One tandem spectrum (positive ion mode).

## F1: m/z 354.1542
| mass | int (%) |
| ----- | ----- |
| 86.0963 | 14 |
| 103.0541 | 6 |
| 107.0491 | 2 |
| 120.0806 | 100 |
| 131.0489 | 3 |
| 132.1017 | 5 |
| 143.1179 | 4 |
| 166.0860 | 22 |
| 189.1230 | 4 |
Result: Best ion formula, uncertain: C17H24NO7+. Estimated probability 0.61. Collision energy 27.5.
Fragment ions: 166.0860: C9H12NO2+; 132.1017: C6H14NO2+; 120.0806: C8H10N+; 103.0541: C8H7+; 86.0963: C5H12N+

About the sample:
Organism listed for the study: Manihot esculenta
Acquired on: Q Exactive
Data set: Reference metabolome of Manihot esculenta, several tissues, redundant spectra removed
